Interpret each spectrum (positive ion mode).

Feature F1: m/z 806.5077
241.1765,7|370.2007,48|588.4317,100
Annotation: Ion C48H69N3NaO6+, likely [M+Na]+ of C48H69N3O6; structure open. Class: Benzene and substituted derivatives. A better scan would help confirm this. (p = 0.75). tR 872 s.
Ranked candidates for C48H69N3O6 [M+Na]+: 0.30 Irganox 3114, CC(C)(C)c1cc(Cn2c(=O)n(Cc3cc(C(C)(C)C)c(O)c(C(C)(C)C)c3)c(=O)n(Cc3cc(C(C)(C)C)c(O)c(C(C)(C)C)c3)c2=O)cc(C(C)(C)C)c1O; 0.70 none of these
Fragment ions: 588.4317: C41H54N3+; 370.2007: C22H28NO4+; 241.1765: C12H26NaO3+

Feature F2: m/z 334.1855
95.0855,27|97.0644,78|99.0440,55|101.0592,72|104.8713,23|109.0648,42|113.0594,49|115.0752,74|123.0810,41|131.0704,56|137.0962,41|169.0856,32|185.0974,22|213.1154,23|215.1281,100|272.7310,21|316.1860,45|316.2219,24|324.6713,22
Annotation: Ion formula probably C15H28NO7+. The call may need more than this one scan. (p = 0.81). tR 866 s.
Fragment ions: 215.1281: C11H19O4+ (loss of C4H9NO3); 213.1154: C14H15NO+•; 169.0856: C9H13O3+ (loss of C6H15NO4); 137.0962: C9H13O+ (loss of C6H15NO6); 131.0704: C6H11O3+; 123.0810: C8H11O+; 115.0752: C6H11O2+; 113.0594: C6H9O2+; 109.0648: C7H9O+; 101.0592: C5H9O2+; 99.0440: C5H7O2+; 97.0644: C6H9O+; 95.0855: C7H11+

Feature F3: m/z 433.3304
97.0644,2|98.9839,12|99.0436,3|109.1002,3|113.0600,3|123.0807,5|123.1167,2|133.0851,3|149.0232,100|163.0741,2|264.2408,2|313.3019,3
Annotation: Ion formula probably C27H45O4+. (p = 0.87). tR 867 s.
Fragment ions: 149.0232: C8H5O3+; 123.0807: C8H11O+

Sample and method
Instrument: LTQ Velos ETD
Method: LC-MS/MS lipidomics positive mode
Run type: pooled QC
Study: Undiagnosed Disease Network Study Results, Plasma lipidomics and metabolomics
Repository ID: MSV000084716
